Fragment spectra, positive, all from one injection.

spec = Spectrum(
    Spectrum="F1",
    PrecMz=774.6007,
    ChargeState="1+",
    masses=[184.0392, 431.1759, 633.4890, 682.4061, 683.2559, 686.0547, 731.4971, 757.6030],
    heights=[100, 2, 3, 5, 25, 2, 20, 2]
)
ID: Best ion formula, uncertain: C43H85NO8P+. Retention 21.3 min.
Peaks: 184.0392 = C11H6NO2+

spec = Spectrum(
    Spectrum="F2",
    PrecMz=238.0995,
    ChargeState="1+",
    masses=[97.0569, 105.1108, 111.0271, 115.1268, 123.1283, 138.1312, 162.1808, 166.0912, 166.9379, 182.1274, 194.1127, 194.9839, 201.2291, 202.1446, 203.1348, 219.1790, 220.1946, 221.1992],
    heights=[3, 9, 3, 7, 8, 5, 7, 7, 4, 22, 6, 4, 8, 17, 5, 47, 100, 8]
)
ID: Ion formula C13H17ClNO+; adduct and structure open. This scan alone may not settle the call. Much of the strong signal is not assigned to this ion. Retention 3.6 min.

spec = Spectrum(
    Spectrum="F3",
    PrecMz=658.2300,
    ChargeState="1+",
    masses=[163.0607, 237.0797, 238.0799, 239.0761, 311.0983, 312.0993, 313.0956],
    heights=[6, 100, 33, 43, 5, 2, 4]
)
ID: Tentative formulas, best first: C36H36NO11+, score 0.10. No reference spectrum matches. Retention 16.6 min.

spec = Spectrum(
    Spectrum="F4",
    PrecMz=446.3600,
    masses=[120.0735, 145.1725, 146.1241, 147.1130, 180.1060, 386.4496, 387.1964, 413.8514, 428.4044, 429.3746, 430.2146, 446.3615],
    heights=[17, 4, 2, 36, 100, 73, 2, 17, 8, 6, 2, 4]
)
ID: Ion formula C28H48NO3+; adduct and structure open. This scan alone may not settle the call. Much of the strong signal is not assigned to this ion. Retention 13.5 min.

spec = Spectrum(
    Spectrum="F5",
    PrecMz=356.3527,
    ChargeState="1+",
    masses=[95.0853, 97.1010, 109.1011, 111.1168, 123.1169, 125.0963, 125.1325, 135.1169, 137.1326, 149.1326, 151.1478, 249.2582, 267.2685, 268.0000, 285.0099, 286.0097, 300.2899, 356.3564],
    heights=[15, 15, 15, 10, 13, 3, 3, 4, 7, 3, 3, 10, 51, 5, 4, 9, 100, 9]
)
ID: C22H46NO2+; most likely C22H45NO2 as [M+H]+. No structure assigned. Retention 17.7 min.
Peaks: 95.0853 = C7H11+; 97.1010 = C7H13+; 109.1011 = C8H13+; 111.1168 = C8H15+; 123.1169 = C9H15+; 137.1326 = C10H17+; 267.2685 = C18H35O+; 300.2899 = C18H38NO2+; 356.3564 = C22H46NO2+ precursor

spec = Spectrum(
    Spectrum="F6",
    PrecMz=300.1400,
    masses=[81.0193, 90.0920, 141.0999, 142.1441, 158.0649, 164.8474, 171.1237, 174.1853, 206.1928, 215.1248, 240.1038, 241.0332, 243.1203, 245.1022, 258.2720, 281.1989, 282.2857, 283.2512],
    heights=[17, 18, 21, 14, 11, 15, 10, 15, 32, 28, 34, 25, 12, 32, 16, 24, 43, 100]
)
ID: Fragments with one fitting formula: 90.0920 C4H12NO+. No confident formula. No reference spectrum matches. Retention 32.1 min.

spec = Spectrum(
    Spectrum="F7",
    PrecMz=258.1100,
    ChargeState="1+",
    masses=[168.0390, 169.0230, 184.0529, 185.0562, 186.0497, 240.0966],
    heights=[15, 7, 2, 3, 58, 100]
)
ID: Tentative formulas, best first: C10H16N3O5+, score 0.56. If right, neutral C10H15N3O5, [M+H]+. Assuming C10H16N3O5+: assigned ions: 240.0966 C10H14N3O4+, 186.0497 C6H8N3O4+, 169.0230 C6H5N2O4+, 168.0390 C6H6N3O3+. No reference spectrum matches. Retention 3.4 min.

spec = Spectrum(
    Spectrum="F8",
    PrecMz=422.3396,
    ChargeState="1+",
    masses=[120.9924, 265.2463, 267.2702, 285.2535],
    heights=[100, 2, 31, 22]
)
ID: Tentative formulas, best first: C22H49NO4P+, score 0.09. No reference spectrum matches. Retention 18.9 min.

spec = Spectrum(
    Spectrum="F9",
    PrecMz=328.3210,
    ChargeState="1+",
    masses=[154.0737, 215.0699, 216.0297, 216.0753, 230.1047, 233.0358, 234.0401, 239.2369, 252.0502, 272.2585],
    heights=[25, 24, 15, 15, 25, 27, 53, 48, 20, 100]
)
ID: C20H42NO2+; most likely C20H41NO2 as [M+H]+. No structure assigned. Retention 15.0 min.

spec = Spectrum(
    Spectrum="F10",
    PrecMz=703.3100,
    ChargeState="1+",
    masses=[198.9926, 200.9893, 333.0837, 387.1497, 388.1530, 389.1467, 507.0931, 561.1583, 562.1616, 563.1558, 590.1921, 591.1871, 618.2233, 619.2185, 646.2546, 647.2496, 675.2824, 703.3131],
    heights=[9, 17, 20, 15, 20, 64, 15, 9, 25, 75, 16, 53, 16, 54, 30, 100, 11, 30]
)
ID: Losses from the precursor: C2H4 to 675.2824, C4H8 to 647.2496. No confident formula. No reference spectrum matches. Retention 10.6 min.

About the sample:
Source: Homo sapiens
Acquired on: LTQ Velos ETD
Preparation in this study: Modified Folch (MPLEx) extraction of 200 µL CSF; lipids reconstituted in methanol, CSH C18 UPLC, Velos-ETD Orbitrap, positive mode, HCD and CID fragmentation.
Method: lipidomics LC-MS/MS positive mode
Material: cerebrospinal fluid
Clinical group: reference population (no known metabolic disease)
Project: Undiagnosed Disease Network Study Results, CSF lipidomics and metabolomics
